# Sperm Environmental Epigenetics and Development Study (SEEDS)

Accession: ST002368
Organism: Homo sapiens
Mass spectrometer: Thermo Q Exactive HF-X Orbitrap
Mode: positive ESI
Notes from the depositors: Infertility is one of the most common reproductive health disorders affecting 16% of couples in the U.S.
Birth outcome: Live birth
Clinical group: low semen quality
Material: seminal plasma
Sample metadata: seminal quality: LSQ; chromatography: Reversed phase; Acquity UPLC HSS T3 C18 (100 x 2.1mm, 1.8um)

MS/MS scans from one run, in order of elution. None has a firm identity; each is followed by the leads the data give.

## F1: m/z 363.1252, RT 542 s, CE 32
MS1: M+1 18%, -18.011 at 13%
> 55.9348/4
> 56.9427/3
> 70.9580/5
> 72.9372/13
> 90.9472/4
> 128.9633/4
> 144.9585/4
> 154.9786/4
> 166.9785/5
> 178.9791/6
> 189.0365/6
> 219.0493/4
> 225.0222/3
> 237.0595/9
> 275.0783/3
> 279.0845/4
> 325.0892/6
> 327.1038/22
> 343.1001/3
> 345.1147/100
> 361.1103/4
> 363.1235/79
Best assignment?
Likely iron adduct ion: FeC15H30NO3Cl+.

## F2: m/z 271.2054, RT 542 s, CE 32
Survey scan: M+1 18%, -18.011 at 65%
> 81.0700/28 C6H9+
> 117.0699/50 C9H9+
> 129.0696/30 C10H9+
> 131.0856/86 C10H11+
> 143.0859/41 C11H11+
> 145.1012/77 C11H13+
> 155.0862/27 C12H11+
> 157.1012/55 C12H13+
> 159.1166/51 C12H15+
> 169.1014/51 C13H13+
> 171.1168/75 C13H15+
> 173.1329/33 C13H17+
> 183.1174/52 C14H15+
> 185.1333/30 C14H17+
> 187.1485/37 C14H19+
> 197.1323/53 C15H17+
> 211.1488/63 C16H19+
> 213.1642/75 C16H21+
> 225.1654/32
> 235.1482/40
> 253.1506/33
> 253.2051/100
Which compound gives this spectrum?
Composition C19H27O+; not identified further.

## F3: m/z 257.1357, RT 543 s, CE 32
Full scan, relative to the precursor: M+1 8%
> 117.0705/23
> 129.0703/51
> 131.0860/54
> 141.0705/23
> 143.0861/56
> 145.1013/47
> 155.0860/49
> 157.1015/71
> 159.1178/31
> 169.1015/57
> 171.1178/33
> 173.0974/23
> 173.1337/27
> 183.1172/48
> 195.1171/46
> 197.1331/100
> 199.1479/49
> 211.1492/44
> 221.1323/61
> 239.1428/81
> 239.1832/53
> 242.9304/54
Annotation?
Reads as inorganic or metal-containing ion. This scan alone may not settle the call.

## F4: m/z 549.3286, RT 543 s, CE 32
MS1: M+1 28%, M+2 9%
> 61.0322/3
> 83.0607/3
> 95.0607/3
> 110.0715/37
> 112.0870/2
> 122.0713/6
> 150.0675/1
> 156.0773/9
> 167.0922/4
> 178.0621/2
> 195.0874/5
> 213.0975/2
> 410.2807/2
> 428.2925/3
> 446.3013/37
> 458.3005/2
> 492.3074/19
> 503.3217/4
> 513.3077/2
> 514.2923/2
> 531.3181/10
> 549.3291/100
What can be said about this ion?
Losses from the precursor: H2O to 531.3181. Tentative formulas, best first: C28H45N4O7+ 0.70. If right, neutral C28H44N4O7, [M+H]+. Assuming C28H45N4O7+: fragment formulas: 531.3181 C28H43N4O6+, 514.2923 C28H40N3O6+, 513.3077 C28H41N4O5+, 503.3217 C27H43N4O5+, 492.3074 C26H42N3O6+, 458.3005 C26H40N3O4+, 446.3013 C25H40N3O4+, 410.2807 C25H36N3O2+, 178.0621 C8H8N3O2+, 156.0773 C6H10N3O2+, 122.0713 C6H8N3+, 112.0870 C5H10N3+, 110.0715 C5H8N3+, 95.0607 C5H7N2+, 83.0607 C4H7N2+. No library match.

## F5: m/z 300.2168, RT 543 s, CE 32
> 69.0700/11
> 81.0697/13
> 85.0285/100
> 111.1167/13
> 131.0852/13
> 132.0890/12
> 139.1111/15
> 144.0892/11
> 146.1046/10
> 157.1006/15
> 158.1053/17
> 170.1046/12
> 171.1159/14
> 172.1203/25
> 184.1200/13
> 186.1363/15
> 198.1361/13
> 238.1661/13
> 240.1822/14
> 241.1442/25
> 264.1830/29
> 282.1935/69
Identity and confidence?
Tentative composition C16H30NO4+. The spectrum may be mixed.

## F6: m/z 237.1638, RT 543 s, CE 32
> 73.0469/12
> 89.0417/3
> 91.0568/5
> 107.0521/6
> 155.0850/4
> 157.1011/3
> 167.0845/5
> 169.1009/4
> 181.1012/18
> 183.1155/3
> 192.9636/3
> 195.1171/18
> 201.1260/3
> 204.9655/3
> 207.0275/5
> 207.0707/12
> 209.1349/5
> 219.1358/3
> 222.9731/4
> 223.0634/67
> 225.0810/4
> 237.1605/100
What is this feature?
Reads as siloxane background ion. This scan alone may not settle the call. The spectrum may be mixed.

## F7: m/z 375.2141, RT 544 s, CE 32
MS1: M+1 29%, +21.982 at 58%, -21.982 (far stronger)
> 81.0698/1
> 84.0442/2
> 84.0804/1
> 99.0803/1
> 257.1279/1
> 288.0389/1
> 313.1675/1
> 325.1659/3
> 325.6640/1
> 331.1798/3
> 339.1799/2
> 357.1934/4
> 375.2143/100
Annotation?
By mass alone: 99.0803 C6H11O+, 84.0804 C5H10N+, 84.0442 C4H6NO+, 81.0698 C6H9+. Often a marker: 84.0804 (lysine or pipecolate immonium), 84.0442 (glutamate or glutamine fragment); isomers are possible. No confident formula. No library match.

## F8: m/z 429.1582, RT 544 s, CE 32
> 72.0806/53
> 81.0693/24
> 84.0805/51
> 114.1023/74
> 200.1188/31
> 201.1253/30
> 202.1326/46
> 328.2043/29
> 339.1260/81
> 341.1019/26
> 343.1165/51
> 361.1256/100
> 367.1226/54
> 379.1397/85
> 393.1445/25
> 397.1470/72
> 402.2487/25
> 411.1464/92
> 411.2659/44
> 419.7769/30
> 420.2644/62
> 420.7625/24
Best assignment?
By mass alone: 114.1023 C5H12N3+, 84.0805 C5H10N+, 72.0806 C4H10N+. Often a marker: 84.0805 (lysine or pipecolate immonium); isomers are possible. No confident formula. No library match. The spectrum may be mixed.

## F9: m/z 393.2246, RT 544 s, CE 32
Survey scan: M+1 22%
> 59.9500/1
> 66.3232/1
> 78.4565/1
> 79.4367/1
> 183.4991/1
> 216.6767/1
> 375.2144/16 C20H32NaO5+
> 393.2253/100 C20H34NaO6+ precursor
What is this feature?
Tentative composition C20H34NaO6+. This scan alone may not settle the call.
Chance of each structure for C20H34O6 [M+Na]+: 11% Kalmanol, CC1(O)CC2(O)CC(O)C3(O)C(CC(O)C3(C)C)C(C)(O)C3CCC1C32; 6% 6-keto-PGF1a, CCCCCC(O)C=CC1C(O)CC(O)C1CC(=O)CCCCC(=O)O; 5% grayanotoxin III, CC1(O)CC23CC(O)C4(O)C(CC(O)C4(C)C)C(C)(O)C2CCC1C3O; 78% not listed

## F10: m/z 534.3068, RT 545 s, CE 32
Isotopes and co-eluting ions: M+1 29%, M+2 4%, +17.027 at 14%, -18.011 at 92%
> 72.0808/8 C4H10N+
> 81.0695/9 C6H9+
> 84.0810/8 C5H10N+
> 86.0964/5 C5H12N+
> 93.0696/7 C7H9+
> 110.0715/13
> 121.1007/10 C9H13+
> 133.1013/5 C10H13+
> 135.1174/8 C10H15+
> 136.0757/6 C8H10NO+
> 175.1135/5
> 188.0721/8
> 208.0965/10 C11H14NO3+
> 227.1767/5
> 234.0769/24 C12H12NO4+
> 263.2021/11
> 302.8134/5
> 452.2806/6 C28H38NO4+
> 470.2902/7 C28H40NO5+
> 498.2827/10
> 516.2959/100 C29H42NO7+
> 534.3066/24 C29H44NO8+ precursor
Which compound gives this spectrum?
C29H44NO8+; most likely C29H43NO8 as [M+H]+. No structure assigned.

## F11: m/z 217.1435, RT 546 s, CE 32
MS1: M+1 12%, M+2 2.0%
> 55.0546/14 C4H7+
> 67.0539/5 C5H7+
> 70.9576/5
> 79.0539/5 C6H7+
> 81.0694/5 C6H9+
> 83.0857/15 C6H11+
> 93.0694/6 C7H9+
> 97.1014/54 C7H13+
> 99.0807/23 C6H11O+
> 107.0857/23 C8H11+
> 125.0963/100 C8H13O+
> 135.0806/21 C9H11O+
> 153.0913/21 C9H13O2+
> 157.1235/10 C9H17O2+
> 174.9321/4
> 185.0056/5
> 185.1163/7
> 186.9679/7
> 189.0222/20
> 202.9634/16
> 203.0158/8
> 203.1279/75 C10H19O4+
Best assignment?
[M+H]+ of C11H20O4; best candidate, uncertain: Dimethyl azelate, COC(=O)CCCCCCCC(=O)OC.
Chance of each structure for C11H20O4 [M+H]+: 60% Dimethyl azelate, COC(=O)CCCCCCCC(=O)OC; 4% 10-Methoxy-10-oxodecanoic acid, COC(=O)CCCCCCCCC(=O)O; 36% not listed

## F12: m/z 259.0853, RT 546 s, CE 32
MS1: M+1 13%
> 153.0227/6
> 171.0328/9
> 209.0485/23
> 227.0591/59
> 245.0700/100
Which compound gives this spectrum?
Reads as metal adduct ion.

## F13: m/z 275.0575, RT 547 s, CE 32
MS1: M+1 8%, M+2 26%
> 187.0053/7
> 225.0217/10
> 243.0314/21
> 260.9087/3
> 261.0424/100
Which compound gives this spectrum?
Losses from the precursor: CH4O to 243.0314. Tentative formulas, best first: C14H12ClN2O2+ 0.24. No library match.

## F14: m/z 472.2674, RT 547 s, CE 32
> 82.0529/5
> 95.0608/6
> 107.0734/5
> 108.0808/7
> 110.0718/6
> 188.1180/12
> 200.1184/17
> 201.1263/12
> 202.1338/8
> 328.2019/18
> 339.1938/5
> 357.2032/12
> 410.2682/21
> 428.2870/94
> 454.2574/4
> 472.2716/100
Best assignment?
By mass alone: 110.0718 C5H8N3+, 108.0808 C7H10N+, 95.0608 C5H7N2+. No confident formula. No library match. The spectrum may be mixed.

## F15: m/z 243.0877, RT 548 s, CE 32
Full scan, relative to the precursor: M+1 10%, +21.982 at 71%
> 84.9595/1
> 104.1070/1
> 110.0721/1
> 172.0869/15 C10H10N3+
> 172.1202/1
> 183.1168/1
> 183.9122/1
> 184.9123/2
> 190.0979/1
> 196.9224/1
> 198.0664/5 C11H8N3O+
> 200.0816/4 C11H10N3O+
> 201.1261/1
> 202.8749/1
> 210.9368/1
> 215.1437/1
> 216.0771/12 C11H10N3O2+
> 220.8855/2
> 228.9470/1
> 229.0039/1
> 229.0789/2
> 243.0876/100 C12H11N4O2+ precursor
Best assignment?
[M+H]+ of C12H10N4O2; probably lumichrome, Cc1cc2nc3[nH]c(=O)[nH]c(=O)c3nc2cc1C or a near isomer. Likely class: Pteridines and derivatives. This scan alone may not settle the call.
Chance of each structure for C12H10N4O2 [M+H]+: 30% lumichrome, Cc1cc2nc3[nH]c(=O)[nH]c(=O)c3nc2cc1C; 70% not listed

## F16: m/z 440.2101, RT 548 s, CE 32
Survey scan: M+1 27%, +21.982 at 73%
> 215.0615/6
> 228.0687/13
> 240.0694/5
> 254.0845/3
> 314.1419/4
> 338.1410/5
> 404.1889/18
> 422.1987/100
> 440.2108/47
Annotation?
Losses from the precursor: H2O to 422.1987, 2 H2O to 404.1889. No confident formula. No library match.

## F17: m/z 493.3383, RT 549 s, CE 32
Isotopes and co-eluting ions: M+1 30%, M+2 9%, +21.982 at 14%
> 72.0809/14 C4H10N+
> 97.0761/9 C5H9N2+
> 110.0714/14 C5H8N3+
> 111.0751/6
> 114.1027/100 C5H12N3+
> 162.1277/5 C11H16N+
> 336.2532/9 C20H34NO3+
> 390.3002/43 C24H40NO3+
> 432.3238/6 C25H42N3O3+
> 447.2952/8
> 449.3489/82 C25H45N4O3+
Identity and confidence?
Tentative composition C26H45N4O5+.

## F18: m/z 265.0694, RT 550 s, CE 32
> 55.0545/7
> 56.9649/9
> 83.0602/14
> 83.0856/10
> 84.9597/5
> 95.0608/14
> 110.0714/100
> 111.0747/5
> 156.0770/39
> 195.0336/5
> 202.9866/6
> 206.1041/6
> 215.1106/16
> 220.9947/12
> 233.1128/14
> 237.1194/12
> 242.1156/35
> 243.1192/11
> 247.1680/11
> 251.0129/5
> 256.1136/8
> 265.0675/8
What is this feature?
Composition C12H10N4NaO2+; not identified further. This ion alone may not settle the call. The spectrum may be mixed.

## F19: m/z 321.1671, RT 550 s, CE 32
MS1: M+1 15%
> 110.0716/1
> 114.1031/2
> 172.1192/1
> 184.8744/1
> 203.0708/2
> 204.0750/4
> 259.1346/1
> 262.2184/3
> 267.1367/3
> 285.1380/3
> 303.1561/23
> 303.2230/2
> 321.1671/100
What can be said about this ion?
Losses from the precursor: H2O to 303.1561, 3 H2O to 267.1367. Tentative formulas, best first: C14H21N6O3+ 0.82. If right, neutral C14H20N6O3, [M+H]+. Assuming C14H21N6O3+: assigned ions: 303.1561 C14H19N6O2+, 172.1192 C6H14N5O+, 114.1031 C5H12N3+, 110.0716 C5H8N3+. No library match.

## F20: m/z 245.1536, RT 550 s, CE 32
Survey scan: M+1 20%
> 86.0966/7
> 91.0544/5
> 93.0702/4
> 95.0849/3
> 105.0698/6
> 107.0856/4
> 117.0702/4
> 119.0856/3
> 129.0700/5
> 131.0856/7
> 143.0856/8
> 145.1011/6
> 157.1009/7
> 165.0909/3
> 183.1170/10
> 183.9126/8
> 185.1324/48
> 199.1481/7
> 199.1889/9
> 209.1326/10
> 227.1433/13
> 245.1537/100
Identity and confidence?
Losses from the precursor: H2O to 227.1433, 2 H2O to 209.1326, CH2O2 to 199.1481, C2H4O2 to 185.1324. By mass alone: 157.1009 C12H13+, 145.1011 C11H13+, 143.0856 C11H11+, 131.0856 C10H11+, 129.0700 C10H9+, 119.0856 C9H11+, 117.0702 C9H9+, 107.0856 C8H11+, 105.0698 C8H9+, 93.0702 C7H9+, 91.0544 C7H7+, 86.0966 C5H12N+. Often a marker: 86.0966 (leucine or isoleucine immonium); isomers are possible. No confident formula. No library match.

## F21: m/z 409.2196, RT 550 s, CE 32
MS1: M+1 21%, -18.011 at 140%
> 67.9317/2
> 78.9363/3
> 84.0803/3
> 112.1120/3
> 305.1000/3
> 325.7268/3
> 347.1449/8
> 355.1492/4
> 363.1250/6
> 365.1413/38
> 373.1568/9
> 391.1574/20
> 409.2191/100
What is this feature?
Tentative composition C20H34NaO7+. This ion alone may not settle the call.

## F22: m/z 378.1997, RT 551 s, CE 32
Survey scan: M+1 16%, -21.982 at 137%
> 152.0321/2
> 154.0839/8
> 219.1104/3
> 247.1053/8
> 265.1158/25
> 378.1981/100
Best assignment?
Tentative formulas, best first: C17H29N3NaO5+ 0.35. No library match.
